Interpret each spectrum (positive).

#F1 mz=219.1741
57.0703|18 = C4H9+
111.9684|1
119.0853|1 = C9H11+
121.1012|1 = C9H13+ loss of C6H10O
123.0801|1 = C8H11O+ loss of C7H12
135.1168|1 = C10H15+ loss of C5H8O
136.9633|2
154.9736|6
155.9335|3
161.1330|1 = C12H17+ loss of C3H6O
163.1115|7 = C11H15O+ loss of C4H8
177.1131|1
178.0973|1
200.1280|7
201.1308|3
203.1434|5 = C14H19O+ loss of CH4
219.1744|100 = C15H23O+ (precursor)
Result: C15H23O+; most likely C15H22O as [M+H]+. No structure assigned. Observed at 2.6 min.
Structure candidates for C15H22O [M+H]+, most likely first: 3,5-Di-tert-butylbenzaldehyde, CC(C)(C)c1cc(C=O)cc(C(C)(C)C)c1 22%; C=C1C=C(C(C)(C)C)C(=O)C(C(C)(C)C)=C1 10%; not listed 68%

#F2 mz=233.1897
55.0546|4 = C4H7+
69.0702|3 = C5H9+
109.1014|6 = C8H13+
121.1012|5 = C9H13+
149.1321|5 = C11H17+ loss of C5H8O
156.9959|4
168.9463|21
191.0915|6
199.1454|4
217.1591|16 = C15H21O+ loss of CH4
233.1899|100 = C16H25O+ (precursor)
Result: Ion formula probably C16H25O+. Observed at 2.6 min.
Structure candidates for C16H24O [M+H]+, most likely first: 4,8,12-trimethyltrideca-3,5,7,11-tetraen-2-one, CC(=O)C=C(C)C=CC=C(C)CCC=C(C)C 13%; 9,13-dimethyltetradeca-1,6,8,12-tetraen-5-one, C=CCCC(=O)C=CC=C(C)CCC=C(C)C 3%; not listed 84%

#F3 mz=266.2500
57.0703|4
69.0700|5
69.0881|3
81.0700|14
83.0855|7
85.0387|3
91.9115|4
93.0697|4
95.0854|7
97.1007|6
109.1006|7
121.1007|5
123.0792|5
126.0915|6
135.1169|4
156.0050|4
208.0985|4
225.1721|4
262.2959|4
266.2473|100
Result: Small ions: 57.0703 C4H9+. Observed at 2.6 min.

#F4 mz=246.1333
70.0656|3 = C4H8N+
84.0808|13 = C5H10N+
89.8610|3
98.0965|3 = C6H12N+
124.0874|3
156.1019|12 = C8H14NO2+ loss of C3H6O3
205.9664|4
208.8819|7
226.8938|5
228.1239|21 = C11H18NO4+ loss of H2O
246.1336|100 = C11H20NO5+ (precursor)
Result: Ion formula probably C11H20NO5+. This spectrum alone may not be enough to confirm it. Observed at 2.6 min.

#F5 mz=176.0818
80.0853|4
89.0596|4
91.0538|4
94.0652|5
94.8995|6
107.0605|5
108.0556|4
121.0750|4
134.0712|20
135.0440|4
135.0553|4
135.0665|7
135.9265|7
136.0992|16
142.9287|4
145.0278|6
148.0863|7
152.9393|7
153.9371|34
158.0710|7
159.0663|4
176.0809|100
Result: Ion formula probably C9H10N3O+. This spectrum alone may not be enough to confirm it. Observed at 2.7 min.

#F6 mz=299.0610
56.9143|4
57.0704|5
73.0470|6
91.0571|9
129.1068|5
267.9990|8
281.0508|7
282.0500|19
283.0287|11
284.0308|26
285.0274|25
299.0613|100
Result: Ion formula probably C22H7N2+. Possibly formed in the source. Observed at 2.7 min.

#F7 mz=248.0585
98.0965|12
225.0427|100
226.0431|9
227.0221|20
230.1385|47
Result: Reads as siloxane background ion. A better scan would help confirm this. Observed at 2.7 min.

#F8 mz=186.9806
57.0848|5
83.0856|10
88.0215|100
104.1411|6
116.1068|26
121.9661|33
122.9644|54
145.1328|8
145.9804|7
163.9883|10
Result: Losses from the precursor: CH2O2 + H2O to 122.9644. Observed at 2.7 min.

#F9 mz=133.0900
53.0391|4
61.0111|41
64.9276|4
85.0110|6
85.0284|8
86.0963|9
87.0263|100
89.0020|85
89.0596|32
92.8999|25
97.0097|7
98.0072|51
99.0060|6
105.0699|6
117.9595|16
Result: Small ions: 105.0699 C8H9+, 86.0963 C5H12N+. Observed at 2.7 min.

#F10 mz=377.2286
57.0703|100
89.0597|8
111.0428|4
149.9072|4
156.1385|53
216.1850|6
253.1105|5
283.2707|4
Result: Formula candidates: C17H33N2O7+, score 0.09. Small ions: 156.1385 C9H18NO+, 89.0597 C4H9O2+, 57.0703 C4H9+. Observed at 2.8 min.

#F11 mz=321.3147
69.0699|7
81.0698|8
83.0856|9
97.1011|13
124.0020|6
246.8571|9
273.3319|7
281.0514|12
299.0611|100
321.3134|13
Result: Small ions: 97.1011 C7H13+, 83.0856 C6H11+, 81.0698 C6H9+, 69.0699 C5H9+. Observed at 2.8 min.

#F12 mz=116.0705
70.0654|100 = C4H8N+ loss of CH2O2
74.0967|8
116.0705|24 = C5H10NO2+ (precursor)
Result: Likely Proline, O=C(O)C1CCCN1 or a close isomer (C5H9NO2, [M+H]+). Class: Carboxylic acids and derivatives. Observed at 2.8 min.
Structure candidates for C5H9NO2 [M+H]+, most likely first: Proline, O=C(O)C1CCCN1 40%; 2-(prop-1-enylamino)acetic acid, CC=CNCC(=O)O 3%; not listed 57%

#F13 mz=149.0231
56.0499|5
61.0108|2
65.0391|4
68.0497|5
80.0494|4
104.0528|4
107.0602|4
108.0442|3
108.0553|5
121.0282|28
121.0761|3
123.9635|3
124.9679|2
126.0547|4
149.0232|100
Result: Ion formula probably C8H5O3+. Observed at 2.9 min.

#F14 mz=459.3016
57.0704|17 = C4H9+
235.0520|54 = C12H12O3P+
291.1139|54 = C16H20O3P+
347.1768|100 = C20H28O3P+
348.1811|6
403.2418|15
Result: C28H44O3P+; most likely C28H43O3P as [M+H]+. No structure assigned. Class: Benzene and substituted derivatives. Observed at 3.0 min.
Structure candidates for C28H43O3P [M+H]+, most likely first: bis(2,4-ditert-butylphenyl) hydrogen phosphite, CC(C)(C)c1ccc(OP(O)Oc2ccc(C(C)(C)C)cc2C(C)(C)C)c(C(C)(C)C)c1 36%; bis(3,5-ditert-butylphenyl) hydrogen phosphite, CC(C)(C)c1cc(OP(O)Oc2cc(C(C)(C)C)cc(C(C)(C)C)c2)cc(C(C)(C)C)c1 3%; bis(3,4-ditert-butylphenyl) hydrogen phosphite, CC(C)(C)c1ccc(OP(O)Oc2ccc(C(C)(C)C)c(C(C)(C)C)c2)cc1C(C)(C)C 3%; not listed 58%

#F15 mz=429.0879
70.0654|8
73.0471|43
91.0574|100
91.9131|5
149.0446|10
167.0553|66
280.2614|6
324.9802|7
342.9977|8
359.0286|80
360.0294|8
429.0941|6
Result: Reads as siloxane background ion. Observed at 3.0 min.

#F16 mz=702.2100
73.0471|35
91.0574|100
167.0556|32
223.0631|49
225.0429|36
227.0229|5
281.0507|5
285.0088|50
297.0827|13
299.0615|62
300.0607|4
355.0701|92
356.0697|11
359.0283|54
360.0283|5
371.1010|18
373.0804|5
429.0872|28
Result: Reads as siloxane background ion. Observed at 3.0 min.

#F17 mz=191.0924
66.0799|4
68.9997|4
108.0553|4 = C5H6N3+ loss of C4H5NO
109.0396|4 = C5H5N2O+ loss of C4H6N2
149.0235|7
149.0815|7 = C7H9N4+ loss of C2H2O
150.0669|12 = C7H8N3O+ loss of C2H3N
174.0678|5
191.0927|100 = C9H11N4O+ (precursor)
Result: Ion formula probably C9H11N4O+. This spectrum alone may not be enough to confirm it. Observed at 3.0 min.

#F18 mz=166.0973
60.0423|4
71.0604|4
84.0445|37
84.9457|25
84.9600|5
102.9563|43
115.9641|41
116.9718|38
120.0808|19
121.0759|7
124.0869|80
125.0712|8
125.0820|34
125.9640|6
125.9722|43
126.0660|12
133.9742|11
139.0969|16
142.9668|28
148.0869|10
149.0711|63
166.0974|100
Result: Composition C8H12N3O+; not identified further. Observed at 3.0 min.

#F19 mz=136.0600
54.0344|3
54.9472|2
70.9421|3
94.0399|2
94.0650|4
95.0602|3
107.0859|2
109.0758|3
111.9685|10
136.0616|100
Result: Ion formula probably C5H6N5+. Observed at 3.1 min.

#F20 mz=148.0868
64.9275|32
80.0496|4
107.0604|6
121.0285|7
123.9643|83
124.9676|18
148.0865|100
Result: C8H10N3+; most likely C8H9N3 as [M+H]+. No structure assigned. Much of the strong signal is not assigned to this ion. Observed at 3.1 min.

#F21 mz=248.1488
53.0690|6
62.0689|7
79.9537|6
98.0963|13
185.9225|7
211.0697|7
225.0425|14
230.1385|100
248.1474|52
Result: Formula candidates: C11H22NO5+, score 0.78. Top candidate: [M+H]+ of C11H21NO5. Under C11H22NO5+: fragments: 230.1385 C11H20NO4+, 98.0963 C6H12N+. Losses from the precursor: H2O to 230.1385. Observed at 3.1 min.

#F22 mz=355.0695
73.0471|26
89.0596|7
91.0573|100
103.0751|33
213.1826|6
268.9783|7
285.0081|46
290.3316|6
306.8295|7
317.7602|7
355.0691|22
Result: Reads as siloxane background ion. Observed at 3.2 min.

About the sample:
Instrument: Q Exactive
Run type: blank
Method: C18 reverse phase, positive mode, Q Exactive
Project: ONR Primary - Stool
Tags: sleep, GNPS, ONR, Stool, Metabolomics
Accession: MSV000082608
